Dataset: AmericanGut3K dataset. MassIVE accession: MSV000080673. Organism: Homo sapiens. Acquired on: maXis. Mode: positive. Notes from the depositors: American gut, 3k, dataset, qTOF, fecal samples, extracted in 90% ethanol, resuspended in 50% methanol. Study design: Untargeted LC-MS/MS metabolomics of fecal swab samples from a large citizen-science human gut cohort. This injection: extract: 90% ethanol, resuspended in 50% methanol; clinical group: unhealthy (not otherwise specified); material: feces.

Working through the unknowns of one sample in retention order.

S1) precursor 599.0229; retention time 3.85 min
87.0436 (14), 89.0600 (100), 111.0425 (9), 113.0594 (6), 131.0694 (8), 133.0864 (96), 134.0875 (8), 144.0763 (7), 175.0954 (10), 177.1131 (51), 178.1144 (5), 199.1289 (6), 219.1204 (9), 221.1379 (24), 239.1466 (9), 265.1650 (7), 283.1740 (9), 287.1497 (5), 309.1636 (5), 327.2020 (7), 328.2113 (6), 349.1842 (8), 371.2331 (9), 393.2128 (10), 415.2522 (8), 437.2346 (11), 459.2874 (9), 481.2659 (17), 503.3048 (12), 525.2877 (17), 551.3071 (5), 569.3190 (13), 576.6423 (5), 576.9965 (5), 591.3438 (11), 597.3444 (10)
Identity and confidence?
By mass alone: 89.0600 C4H9O2+, 87.0436 C4H7O2+. Possible markers: 89.0600 (polyethylene glycol unit). No confident formula. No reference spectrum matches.

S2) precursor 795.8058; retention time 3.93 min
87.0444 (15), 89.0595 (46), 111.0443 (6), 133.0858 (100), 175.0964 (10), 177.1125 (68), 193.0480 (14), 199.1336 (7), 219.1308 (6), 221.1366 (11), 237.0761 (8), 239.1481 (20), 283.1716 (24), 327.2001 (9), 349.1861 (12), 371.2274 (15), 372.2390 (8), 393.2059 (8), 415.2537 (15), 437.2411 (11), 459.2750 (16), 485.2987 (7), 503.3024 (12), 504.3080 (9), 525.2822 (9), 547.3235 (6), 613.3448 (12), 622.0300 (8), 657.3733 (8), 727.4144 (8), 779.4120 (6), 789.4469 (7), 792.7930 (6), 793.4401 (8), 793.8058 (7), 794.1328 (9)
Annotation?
By mass alone: 111.0443 C6H7O2+, 89.0595 C4H9O2+, 87.0444 C4H7O2+. Possible markers: 89.0595 (polyethylene glycol unit). No confident formula. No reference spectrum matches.

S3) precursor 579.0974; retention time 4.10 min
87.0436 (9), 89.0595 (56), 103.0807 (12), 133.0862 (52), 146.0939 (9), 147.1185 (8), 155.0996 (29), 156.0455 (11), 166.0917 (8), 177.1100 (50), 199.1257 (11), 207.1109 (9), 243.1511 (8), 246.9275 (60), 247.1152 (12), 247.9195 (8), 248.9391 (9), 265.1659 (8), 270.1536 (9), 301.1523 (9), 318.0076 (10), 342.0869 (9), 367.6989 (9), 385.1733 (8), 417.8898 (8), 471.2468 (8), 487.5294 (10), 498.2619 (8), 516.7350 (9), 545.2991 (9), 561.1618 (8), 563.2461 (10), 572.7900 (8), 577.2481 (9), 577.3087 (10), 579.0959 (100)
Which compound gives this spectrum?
By mass alone: 89.0595 C4H9O2+, 87.0436 C4H7O2+. Possible markers: 89.0595 (polyethylene glycol unit). No confident formula. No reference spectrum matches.

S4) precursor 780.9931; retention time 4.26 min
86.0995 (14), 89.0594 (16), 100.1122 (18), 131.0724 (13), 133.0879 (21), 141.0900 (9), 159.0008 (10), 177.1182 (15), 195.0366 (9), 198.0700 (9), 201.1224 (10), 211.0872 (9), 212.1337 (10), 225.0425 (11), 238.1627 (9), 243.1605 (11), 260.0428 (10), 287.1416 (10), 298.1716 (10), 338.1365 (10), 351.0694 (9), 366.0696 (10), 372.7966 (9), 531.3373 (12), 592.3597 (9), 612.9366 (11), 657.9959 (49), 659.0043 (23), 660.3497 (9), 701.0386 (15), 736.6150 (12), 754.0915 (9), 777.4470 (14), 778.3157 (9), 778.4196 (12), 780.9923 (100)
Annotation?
Mass differences fit SO3 to 701.0386. By mass alone: 100.1122 C6H14N+, 89.0594 C4H9O2+. Possible markers: 89.0594 (polyethylene glycol unit). No confident formula. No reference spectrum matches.

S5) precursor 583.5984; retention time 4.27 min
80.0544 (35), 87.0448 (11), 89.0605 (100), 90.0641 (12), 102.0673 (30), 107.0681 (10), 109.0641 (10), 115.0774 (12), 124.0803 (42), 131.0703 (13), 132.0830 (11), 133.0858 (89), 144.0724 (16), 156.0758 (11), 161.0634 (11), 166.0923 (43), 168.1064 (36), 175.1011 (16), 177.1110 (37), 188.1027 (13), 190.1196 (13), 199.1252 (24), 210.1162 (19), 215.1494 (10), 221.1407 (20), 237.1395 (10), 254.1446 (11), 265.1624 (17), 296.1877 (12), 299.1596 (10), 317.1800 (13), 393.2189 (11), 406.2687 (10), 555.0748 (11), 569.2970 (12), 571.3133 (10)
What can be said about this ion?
By mass alone: 131.0703 C6H11O3+, 89.0605 C4H9O2+, 87.0448 C4H7O2+. Possible markers: 89.0605 (polyethylene glycol unit). No confident formula. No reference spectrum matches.

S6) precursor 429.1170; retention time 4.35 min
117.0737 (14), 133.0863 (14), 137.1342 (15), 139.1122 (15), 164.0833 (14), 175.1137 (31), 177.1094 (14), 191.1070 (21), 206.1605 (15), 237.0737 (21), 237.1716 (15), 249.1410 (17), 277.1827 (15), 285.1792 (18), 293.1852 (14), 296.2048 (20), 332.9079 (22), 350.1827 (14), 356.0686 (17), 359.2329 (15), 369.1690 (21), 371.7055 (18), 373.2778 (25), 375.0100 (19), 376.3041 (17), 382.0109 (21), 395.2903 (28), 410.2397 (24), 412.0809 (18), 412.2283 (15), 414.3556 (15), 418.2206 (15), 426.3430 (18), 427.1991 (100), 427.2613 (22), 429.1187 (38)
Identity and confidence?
By mass alone: 139.1122 C9H15O+. No confident formula. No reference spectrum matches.

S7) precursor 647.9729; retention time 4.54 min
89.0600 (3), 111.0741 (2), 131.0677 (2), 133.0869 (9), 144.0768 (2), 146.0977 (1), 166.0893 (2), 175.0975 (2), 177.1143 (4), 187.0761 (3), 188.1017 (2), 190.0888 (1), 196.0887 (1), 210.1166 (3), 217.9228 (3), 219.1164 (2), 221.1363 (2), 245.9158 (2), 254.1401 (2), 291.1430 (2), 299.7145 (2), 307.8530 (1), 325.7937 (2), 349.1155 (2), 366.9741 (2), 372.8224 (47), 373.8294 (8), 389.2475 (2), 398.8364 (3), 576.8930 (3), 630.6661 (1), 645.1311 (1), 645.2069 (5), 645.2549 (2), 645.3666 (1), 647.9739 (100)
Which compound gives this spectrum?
Likely inorganic or metal-containing ion. This scan alone may not settle the call. Estimated probability 0.78.

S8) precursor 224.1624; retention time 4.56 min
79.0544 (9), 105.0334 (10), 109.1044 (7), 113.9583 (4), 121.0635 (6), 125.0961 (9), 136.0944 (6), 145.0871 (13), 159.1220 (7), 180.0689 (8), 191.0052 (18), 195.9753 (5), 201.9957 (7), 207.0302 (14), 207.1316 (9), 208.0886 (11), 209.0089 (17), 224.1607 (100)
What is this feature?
No confident formula. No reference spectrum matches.

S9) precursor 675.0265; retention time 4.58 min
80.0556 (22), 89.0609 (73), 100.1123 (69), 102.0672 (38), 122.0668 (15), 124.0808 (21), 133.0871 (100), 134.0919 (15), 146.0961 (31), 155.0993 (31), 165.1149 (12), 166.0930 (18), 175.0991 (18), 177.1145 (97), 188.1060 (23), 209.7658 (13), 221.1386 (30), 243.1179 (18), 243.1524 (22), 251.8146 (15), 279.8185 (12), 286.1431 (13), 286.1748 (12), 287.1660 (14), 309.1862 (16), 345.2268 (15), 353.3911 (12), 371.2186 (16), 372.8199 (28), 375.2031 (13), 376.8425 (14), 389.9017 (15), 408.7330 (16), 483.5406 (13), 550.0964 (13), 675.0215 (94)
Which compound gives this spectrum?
By mass alone: 146.0961 C10H12N+, 100.1123 C6H14N+. No confident formula. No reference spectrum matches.

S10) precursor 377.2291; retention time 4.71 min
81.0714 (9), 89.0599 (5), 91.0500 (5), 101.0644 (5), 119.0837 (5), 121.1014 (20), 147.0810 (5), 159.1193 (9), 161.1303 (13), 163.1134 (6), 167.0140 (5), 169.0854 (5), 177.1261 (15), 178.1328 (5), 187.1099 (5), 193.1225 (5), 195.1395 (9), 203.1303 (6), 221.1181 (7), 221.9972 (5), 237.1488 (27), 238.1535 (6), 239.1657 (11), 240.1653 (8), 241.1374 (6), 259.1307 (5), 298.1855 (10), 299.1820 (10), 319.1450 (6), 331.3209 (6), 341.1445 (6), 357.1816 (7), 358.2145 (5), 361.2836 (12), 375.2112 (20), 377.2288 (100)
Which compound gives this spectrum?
Ion formula probably C20H34NaO5+. This spectrum alone may not be enough to confirm it.

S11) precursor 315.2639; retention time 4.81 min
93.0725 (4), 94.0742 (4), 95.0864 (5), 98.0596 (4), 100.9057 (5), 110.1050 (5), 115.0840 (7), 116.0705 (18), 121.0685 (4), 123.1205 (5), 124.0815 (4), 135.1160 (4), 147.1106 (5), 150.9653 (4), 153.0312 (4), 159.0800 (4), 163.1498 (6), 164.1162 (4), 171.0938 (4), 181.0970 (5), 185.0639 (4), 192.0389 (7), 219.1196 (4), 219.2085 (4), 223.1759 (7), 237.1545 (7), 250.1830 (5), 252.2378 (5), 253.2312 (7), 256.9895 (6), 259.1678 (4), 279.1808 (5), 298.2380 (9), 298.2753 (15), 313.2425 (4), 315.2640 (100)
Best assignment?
Ion formula probably C17H35N2O3+.

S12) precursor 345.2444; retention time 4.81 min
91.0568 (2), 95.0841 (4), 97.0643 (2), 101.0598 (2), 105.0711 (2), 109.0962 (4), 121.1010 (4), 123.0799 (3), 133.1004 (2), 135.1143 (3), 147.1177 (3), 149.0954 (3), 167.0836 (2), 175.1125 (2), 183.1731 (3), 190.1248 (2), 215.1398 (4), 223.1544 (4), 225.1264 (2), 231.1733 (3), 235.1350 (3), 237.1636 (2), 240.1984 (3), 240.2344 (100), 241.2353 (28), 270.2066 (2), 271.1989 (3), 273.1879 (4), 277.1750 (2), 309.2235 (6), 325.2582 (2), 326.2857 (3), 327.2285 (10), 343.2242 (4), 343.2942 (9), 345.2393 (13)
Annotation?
Ion formula probably C22H33O3+. This scan alone may not settle the call. Some main peaks are unassigned, so the spectrum may be mixed.

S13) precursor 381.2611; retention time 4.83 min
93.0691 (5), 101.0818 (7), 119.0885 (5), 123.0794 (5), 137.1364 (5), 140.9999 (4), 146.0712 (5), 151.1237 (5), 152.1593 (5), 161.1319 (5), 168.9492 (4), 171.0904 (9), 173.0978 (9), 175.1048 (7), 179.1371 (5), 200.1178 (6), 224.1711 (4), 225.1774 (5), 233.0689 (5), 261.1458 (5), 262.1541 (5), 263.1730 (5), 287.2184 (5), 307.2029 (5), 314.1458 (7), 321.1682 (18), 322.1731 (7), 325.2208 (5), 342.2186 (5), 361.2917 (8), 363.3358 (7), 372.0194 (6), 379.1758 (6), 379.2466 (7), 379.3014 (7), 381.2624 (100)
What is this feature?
By mass alone: 151.1237 C9H15N2+, 146.0712 C8H8N3+, 101.0818 C3H9N4+. No confident formula. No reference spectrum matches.

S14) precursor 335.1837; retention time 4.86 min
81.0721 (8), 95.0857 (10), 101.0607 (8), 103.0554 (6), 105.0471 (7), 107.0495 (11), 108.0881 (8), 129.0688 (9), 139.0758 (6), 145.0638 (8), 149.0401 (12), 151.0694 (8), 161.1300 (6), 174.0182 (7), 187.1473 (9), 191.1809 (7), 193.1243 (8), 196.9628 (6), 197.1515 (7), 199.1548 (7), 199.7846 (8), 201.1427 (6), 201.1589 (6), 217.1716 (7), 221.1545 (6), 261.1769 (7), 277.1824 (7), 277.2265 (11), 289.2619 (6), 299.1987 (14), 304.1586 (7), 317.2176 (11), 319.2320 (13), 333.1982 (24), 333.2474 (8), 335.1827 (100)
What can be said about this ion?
Ion formula probably C17H28NaO5+. This spectrum alone may not be enough to confirm it.

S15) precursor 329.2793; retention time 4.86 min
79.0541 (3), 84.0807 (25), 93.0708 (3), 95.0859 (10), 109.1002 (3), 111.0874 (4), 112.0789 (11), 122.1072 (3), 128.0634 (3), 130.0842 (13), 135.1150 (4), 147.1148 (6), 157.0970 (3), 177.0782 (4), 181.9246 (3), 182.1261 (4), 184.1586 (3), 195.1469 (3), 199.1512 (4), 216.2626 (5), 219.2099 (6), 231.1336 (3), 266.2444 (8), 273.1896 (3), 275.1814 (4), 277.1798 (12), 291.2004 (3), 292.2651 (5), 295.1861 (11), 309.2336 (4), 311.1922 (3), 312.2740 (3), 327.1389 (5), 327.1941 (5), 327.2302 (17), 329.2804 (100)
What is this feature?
Composition C18H37N2O3+; not identified further. This scan alone may not settle the call.

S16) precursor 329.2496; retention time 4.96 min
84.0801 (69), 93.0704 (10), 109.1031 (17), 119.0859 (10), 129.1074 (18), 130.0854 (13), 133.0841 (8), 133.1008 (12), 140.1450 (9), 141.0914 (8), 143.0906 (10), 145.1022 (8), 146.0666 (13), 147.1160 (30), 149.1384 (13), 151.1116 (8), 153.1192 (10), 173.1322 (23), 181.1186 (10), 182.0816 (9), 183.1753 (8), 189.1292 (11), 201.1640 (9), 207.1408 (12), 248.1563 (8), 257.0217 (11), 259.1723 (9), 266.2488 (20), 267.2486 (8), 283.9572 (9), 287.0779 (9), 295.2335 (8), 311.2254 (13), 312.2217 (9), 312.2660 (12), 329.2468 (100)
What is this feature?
By mass alone: 141.0914 C8H13O2+, 119.0859 C9H11+, 93.0704 C7H9+. No confident formula. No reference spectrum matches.
